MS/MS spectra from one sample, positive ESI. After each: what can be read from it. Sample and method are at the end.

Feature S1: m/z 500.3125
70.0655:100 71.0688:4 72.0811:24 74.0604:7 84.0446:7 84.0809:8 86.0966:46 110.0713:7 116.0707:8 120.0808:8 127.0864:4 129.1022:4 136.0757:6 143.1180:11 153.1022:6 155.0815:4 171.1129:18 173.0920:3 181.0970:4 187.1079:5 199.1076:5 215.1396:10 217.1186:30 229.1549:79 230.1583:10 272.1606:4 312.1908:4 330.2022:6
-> Tentative formulas, best first: C28H42N3O5+ (score 0.59, explains 96%). If right, neutral C28H41N3O5, [M+H]+. Under C28H42N3O5+: peaks explained: 330.2022 C15H28N3O5+, 229.1549 C11H21N2O3+, 217.1186 C9H17N2O4+, 215.1396 C10H19N2O3+, 199.1076 C9H15N2O3+, 187.1079 C8H15N2O3+, 181.0970 C9H13N2O2+, 171.1129 C8H15N2O2+, 153.1022 C8H13N2O+, 143.1180 C7H15N2O+, 136.0757 C8H10NO+, 116.0707 C5H10NO2+, 110.0713 C5H8N3+, 86.0966 C5H12N+, 84.0809 C5H10N+, 84.0446 C4H6NO+, 74.0604 C3H8NO+, 72.0811 C4H10N+, 70.0655 C4H8N+. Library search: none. Elutes at 2.1 min.

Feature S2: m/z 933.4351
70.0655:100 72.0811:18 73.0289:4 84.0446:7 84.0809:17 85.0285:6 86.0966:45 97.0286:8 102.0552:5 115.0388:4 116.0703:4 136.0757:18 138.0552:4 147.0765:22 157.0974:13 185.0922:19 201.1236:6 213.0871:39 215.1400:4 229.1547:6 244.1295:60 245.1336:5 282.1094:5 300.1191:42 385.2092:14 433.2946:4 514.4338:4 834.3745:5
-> Small ions: 147.0765 C5H11N2O3+, 102.0552 C4H8NO2+, 86.0966 C5H12N+, 85.0285 C4H5O2+, 84.0809 C5H10N+, 84.0446 C4H6NO+, 72.0811 C4H10N+, 70.0655 C4H8N+. No formula scored well. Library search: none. Elutes at 2.1 min.

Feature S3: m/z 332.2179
60.0448:5[C2H6NO+] 72.0811:7[C4H10N+] 86.0966:33[C5H12N+] 87.0554:7[C3H7N2O+] 128.1070:6[C7H14NO+] 132.1020:6[C6H14NO2+] 173.1286:100[C8H17N2O2+] 174.1322:10 201.1234:20[C9H17N2O3+]
-> Tentatively Ser-Ile-Leu, CCC(C)C(NC(=O)C(N)CO)C(=O)NC(CC(C)C)C(=O)O or a related isomer (C15H29N3O5, [M+H]+). Class: Carboxylic acids and derivatives. Elutes at 2.1 min.
Chance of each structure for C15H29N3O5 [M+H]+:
- Ser-Ile-Ile, CCC(C)C(NC(=O)C(NC(=O)C(N)CO)C(C)CC)C(=O)O (16%)
- Ser-Ile-Leu, CCC(C)C(NC(=O)C(N)CO)C(=O)NC(CC(C)C)C(=O)O (10%)
- Ser-Leu-Leu, CC(C)CC(NC(=O)C(CC(C)C)NC(=O)C(N)CO)C(=O)O (4%)
- Ser-Leu-Ile, CCC(C)C(NC(=O)C(CC(C)C)NC(=O)C(N)CO)C(=O)O (4%)
- not listed (66%)

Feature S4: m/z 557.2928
70.0655:100[C4H8N+] 72.0811:25[C4H10N+] 74.0603:9[C3H8NO+] 84.0445:7[C4H6NO+] 84.0809:7[C5H10N+] 86.0966:86[C5H12N+] 101.0711:8[C4H9N2O+] 110.0714:6[C5H8N3+] 116.0707:11[C5H10NO2+] 120.0809:12 136.0757:6[C8H10NO+] 147.0764:7[C5H11N2O3+] 185.0921:7[C8H13N2O3+] 195.0764:24[C9H11N2O3+] 201.1235:15[C9H17N2O3+] 212.1032:29[C9H14N3O3+] 213.0876:19 213.1234:23[C10H17N2O3+] 215.1396:14[C10H19N2O3+] 229.1193:6 229.1548:16[C11H21N2O3+] 230.1135:8[C9H16N3O4+] 244.1292:9[C10H18N3O4+] 279.1711:8[C15H23N2O3+] 292.0926:10[C13H14N3O5+] 310.1025:8 327.1301:6[C13H19N4O6+] 440.2132:6[C19H30N5O7+]
-> C24H41N6O9+; most likely C24H40N6O9 as [M+H]+. No structure assigned. Elutes at 2.1 min.

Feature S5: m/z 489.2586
70.0655:35[C4H8N+] 72.0811:30[C4H10N+] 74.0604:6[C3H8NO+] 84.0446:12[C4H6NO+] 84.0810:10[C5H10N+] 86.0966:100[C5H12N+] 87.0999:5 101.0711:6[C4H9N2O+] 102.0551:14[C4H8NO2+] 110.0713:5[C5H8N3+] 116.0707:8[C5H10NO2+] 118.0864:4[C5H12NO2+] 120.0659:5 120.0808:9 129.1022:6[C6H13N2O+] 132.1020:12[C6H14NO2+] 143.1178:5[C7H15N2O+] 171.1126:5[C8H15N2O2+] 183.1130:9[C9H15N2O2+] 187.1077:5[C8H15N2O3+] 197.1285:11[C10H17N2O2+] 201.1234:13[C9H17N2O3+] 215.1393:15[C10H19N2O3+] 229.1184:15[C10H17N2O4+] 243.1337:17[C11H19N2O4+] 247.1295:5[C10H19N2O5+] 259.0963:13[C15H15O4+] 358.1605:5[C15H24N3O7+]
-> C21H37N4O9+; most likely C21H36N4O9 as [M+H]+. No structure assigned. This scan alone may not settle the call. Elutes at 2.1 min.

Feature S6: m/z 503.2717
70.0655:32[C4H8N+] 72.0811:33[C4H10N+] 74.0604:6[C3H8NO+] 84.0446:8[C4H6NO+] 84.0810:12[C5H10N+] 86.0966:100[C5H12N+] 87.0554:6[C3H7N2O+] 87.0999:4 101.0710:4 102.0551:7[C4H8NO2+] 110.0715:5[C5H8N3+] 116.0707:8[C5H10NO2+] 120.0807:6 129.1023:7[C6H13N2O+] 132.1022:9[C6H14NO2+] 136.0758:4[C8H10NO+] 143.1180:14[C7H15N2O+] 148.0607:5[C5H10NO4+] 171.1129:7[C8H15N2O2+] 173.1288:4[C8H17N2O2+] 187.1080:6[C8H15N2O3+] 187.1442:11[C9H19N2O2+] 197.1284:8[C10H17N2O2+] 201.1235:6[C9H17N2O3+] 215.1394:19[C10H19N2O3+] 243.1339:24[C11H19N2O4+] 261.1444:10[C11H21N2O5+] 272.1608:6[C12H22N3O4+]
-> Best ion formula, uncertain: C22H39N4O9+. Elutes at 2.1 min.

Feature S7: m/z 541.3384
70.0655:28[C4H8N+] 72.0811:16[C4H10N+] 84.0446:5[C4H6NO+] 84.0810:15[C5H10N+] 86.0966:20[C5H12N+] 98.0965:8[C6H12N+] 100.0756:3 110.0713:6[C5H8N3+] 112.1122:36[C7H14N+] 116.0706:7[C5H10NO2+] 120.0808:8 129.1024:5[C6H13N2O+] 129.1387:31[C7H17N2+] 136.0758:8[C8H10NO+] 151.0755:11[C9H11O2+] 155.1181:7[C8H15N2O+] 191.0703:100[C11H11O3+] 192.0739:11 206.1176:7[C12H16NO2+] 247.1441:6[C14H19N2O2+] 248.1280:20[C14H18NO3+] 277.1915:4 303.1699:4[C17H23N2O3+] 319.2016:7[C18H27N2O3+] 362.2442:7[C20H32N3O3+] 377.2550:13[C20H33N4O3+] 393.2863:4 541.3389:58[precursor]
-> C30H45N4O5+; most likely C30H44N4O5 as [M+H]+. No structure assigned. Elutes at 2.1 min.

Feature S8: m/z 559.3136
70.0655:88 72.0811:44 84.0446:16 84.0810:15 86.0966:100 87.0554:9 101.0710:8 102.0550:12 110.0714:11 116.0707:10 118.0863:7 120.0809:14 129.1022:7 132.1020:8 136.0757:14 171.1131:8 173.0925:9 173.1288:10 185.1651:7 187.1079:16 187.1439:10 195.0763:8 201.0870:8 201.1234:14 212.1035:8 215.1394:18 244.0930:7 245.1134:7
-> Small ions: 118.0863 C5H12NO2+, 116.0707 C5H10NO2+, 102.0550 C4H8NO2+, 101.0710 C4H9N2O+, 87.0554 C3H7N2O+, 86.0966 C5H12N+, 84.0810 C5H10N+, 84.0446 C4H6NO+, 72.0811 C4H10N+, 70.0655 C4H8N+. No formula scored well. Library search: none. Elutes at 2.1 min.

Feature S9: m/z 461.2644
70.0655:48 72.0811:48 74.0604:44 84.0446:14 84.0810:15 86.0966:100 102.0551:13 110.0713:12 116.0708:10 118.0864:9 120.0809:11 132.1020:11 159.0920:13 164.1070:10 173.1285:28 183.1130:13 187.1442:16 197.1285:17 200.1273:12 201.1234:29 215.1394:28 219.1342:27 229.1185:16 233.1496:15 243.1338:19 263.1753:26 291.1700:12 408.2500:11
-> Small ions: 159.0920 C10H11N2+, 118.0864 C5H12NO2+, 116.0708 C5H10NO2+, 110.0713 C5H8N3+, 102.0551 C4H8NO2+, 86.0966 C5H12N+, 84.0810 C5H10N+, 84.0446 C4H6NO+, 74.0604 C3H8NO+, 72.0811 C4H10N+, 70.0655 C4H8N+. Tentative formulas, best first: C25H37N2O6+ (score 0.40, explains 100%). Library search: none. Elutes at 2.1 min.

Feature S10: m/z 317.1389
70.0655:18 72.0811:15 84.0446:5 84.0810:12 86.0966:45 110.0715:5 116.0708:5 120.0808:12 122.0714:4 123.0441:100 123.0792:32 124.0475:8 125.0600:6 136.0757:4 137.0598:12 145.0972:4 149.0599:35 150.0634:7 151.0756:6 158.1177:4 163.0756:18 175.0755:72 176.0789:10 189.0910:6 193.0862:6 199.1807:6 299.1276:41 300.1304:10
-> Mass differences fit H2O to 299.1276. Small ions: 125.0600 C7H9O2+, 116.0708 C5H10NO2+, 86.0966 C5H12N+, 84.0810 C5H10N+, 72.0811 C4H10N+, 70.0655 C4H8N+. Tentative formulas, best first: C12H22N4O4P+ (score 0.31, explains 94%). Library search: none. Elutes at 2.1 min.

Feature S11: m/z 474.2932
70.0655:37[C4H8N+] 72.0811:35[C4H10N+] 74.0604:8[C3H8NO+] 84.0446:10[C4H6NO+] 84.0810:7[C5H10N+] 86.0966:100[C5H12N+] 102.0550:10[C4H8NO2+] 116.0706:7[C5H10NO2+] 132.1019:13[C6H14NO2+] 141.1023:7[C7H13N2O+] 143.1180:16[C7H15N2O+] 157.1337:11[C8H17N2O+] 171.1129:7[C8H15N2O2+] 185.1285:16[C9H17N2O2+] 186.1235:21[C8H16N3O2+] 187.1080:11[C8H15N2O3+] 187.1436:7[C9H19N2O2+] 197.1285:13[C10H17N2O2+] 201.1233:11[C9H17N2O3+] 214.1188:8[C9H16N3O3+] 215.1393:14[C10H19N2O3+] 229.1183:10[C10H17N2O4+] 233.1497:10[C10H21N2O4+] 242.1500:20[C11H20N3O3+] 243.1336:25[C11H19N2O4+] 247.1091:7[C13H15N2O3+] 272.1600:7[C12H22N3O4+] 327.2385:8[C16H31N4O3+]
-> Best ion formula, uncertain: C21H40N5O7+. Elutes at 2.1 min.

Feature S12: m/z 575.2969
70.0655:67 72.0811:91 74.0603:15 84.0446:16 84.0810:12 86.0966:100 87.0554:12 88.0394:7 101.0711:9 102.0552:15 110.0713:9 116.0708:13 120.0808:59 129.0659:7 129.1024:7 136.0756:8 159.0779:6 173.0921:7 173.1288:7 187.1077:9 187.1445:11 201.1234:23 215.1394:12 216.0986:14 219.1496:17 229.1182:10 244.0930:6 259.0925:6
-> Small ions: 173.0921 C7H13N2O3+, 129.0659 C5H9N2O2+, 116.0708 C5H10NO2+, 110.0713 C5H8N3+, 102.0552 C4H8NO2+, 101.0711 C4H9N2O+, 88.0394 C3H6NO2+, 87.0554 C3H7N2O+, 86.0966 C5H12N+, 84.0810 C5H10N+, 84.0446 C4H6NO+, 74.0603 C3H8NO+, 72.0811 C4H10N+, 70.0655 C4H8N+. Tentative formulas, best first: C30H43N2O9+ (score 0.24, explains 97%). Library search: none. Elutes at 2.1 min.

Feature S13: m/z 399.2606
70.0655:100[C4H8N+] 71.0689:4 72.0811:21[C4H10N+] 74.0604:4[C3H8NO+] 84.0445:4[C4H6NO+] 84.0810:11[C5H10N+] 86.0966:34[C5H12N+] 110.0714:7[C5H8N3+] 116.0707:8[C5H10NO2+] 120.0809:42 132.1019:4[C6H14NO2+] 136.0758:8[C8H10NO+] 141.1024:7[C7H13N2O+] 143.1179:11[C7H15N2O+] 157.1338:6[C8H17N2O+] 169.0974:9[C8H13N2O2+] 169.1337:6[C9H17N2O+] 182.0811:4[C9H12NO3+] 183.1493:4[C10H19N2O+] 191.1180:17[C11H15N2O+] 197.1289:3 215.1394:37[C10H19N2O3+] 216.1426:4 219.1133:5[C12H15N2O2+] 221.1289:8[C12H17N2O2+] 229.1549:63[C11H21N2O3+] 230.1582:8
-> Tentatively CCC(C)C(NC(=O)C1CCCN1C(=O)C(NC(=O)C(C)N)C(C)C)C(=O)O or a related isomer (C19H34N4O5, [M+H]+). Class: Polypeptides. Elutes at 2.1 min.
Chance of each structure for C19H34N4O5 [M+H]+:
- CCC(C)C(NC(=O)C1CCCN1C(=O)C(NC(=O)C(C)N)C(C)C)C(=O)O (12%)
- CCC(C)C(NC(=O)C1CCCN1C(=O)C(C)NC(=O)C(N)C(C)C)C(=O)O (in silico) (4%)
- not listed (84%)

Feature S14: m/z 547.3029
70.0655:61[C4H8N+] 72.0811:46[C4H10N+] 74.0604:12[C3H8NO+] 84.0446:12[C4H6NO+] 84.0810:14[C5H10N+] 86.0966:100[C5H12N+] 101.0711:7[C4H9N2O+] 102.0551:9[C4H8NO2+] 110.0714:10 116.0708:10[C5H10NO2+] 120.0807:10 129.1023:14[C6H13N2O+] 132.1021:7[C6H14NO2+] 136.0758:7[C8H10NO+] 159.0768:13[C6H11N2O3+] 159.0920:12[C10H11N2+] 173.1286:13[C8H17N2O2+] 187.1078:7[C8H15N2O3+] 187.1441:7[C9H19N2O2+] 199.1806:9[C11H23N2O+] 201.1236:17[C9H17N2O3+] 207.0799:7 215.1393:19[C10H19N2O3+] 216.0980:25[C14H16S+•] 229.1192:8[C10H17N2O4+] 229.1552:11[C11H21N2O3+] 233.1491:8[C10H21N2O4+] 287.1709:11[C18H25NS+•]
-> Best ion formula, uncertain: C26H47N2O8S+. The call may need more than this one scan. Elutes at 2.2 min.

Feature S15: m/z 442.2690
70.0655:100[C4H8N+] 72.0811:46[C4H10N+] 84.0809:6[C5H10N+] 86.0966:58[C5H12N+] 110.0714:5[C5H8N3+] 116.0707:27[C5H10NO2+] 120.0808:6 127.0867:13[C6H11N2O+] 141.1023:9[C7H13N2O+] 143.1179:6[C7H15N2O+] 155.0816:14[C7H11N2O2+] 155.1180:10[C8H15N2O+] 183.1130:11[C9H15N2O2+] 186.1238:10[C8H16N3O2+] 200.1394:88[C9H18N3O2+] 201.1231:10[C9H17N2O3+] 201.1425:9 213.0871:6[C9H13N2O4+] 214.1189:4[C9H16N3O3+] 215.1393:88[C10H19N2O3+] 216.1426:4 228.1345:53[C10H18N3O3+] 229.1552:52[C11H21N2O3+] 268.1653:4 272.1602:13[C12H22N3O4+] 327.2025:22[C15H27N4O4+] 328.2060:4 357.1813:5
-> C20H36N5O6+; most likely C20H35N5O6 as [M+H]+. No structure assigned. Class: Carboxylic acids and derivatives. Elutes at 2.2 min.
Chance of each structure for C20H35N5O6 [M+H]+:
- CCC(C)C(NC(=O)C(N)CC(N)=O)C(=O)NC(C(=O)N1CCCC1C(=O)O)C(C)C (in silico) (10%)
- CC(C)CC(NC(=O)C(N)CC(N)=O)C(=O)NC(C(=O)N1CCCC1C(=O)O)C(C)C (in silico) (3%)
- not listed (87%)

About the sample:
Organism or sample type: Mus musculus
Instrument: Q Exactive
Method: C18 UHPLC, Q Exactive, positive mode
Material: feces
Strain: C57BL/6N
Dataset: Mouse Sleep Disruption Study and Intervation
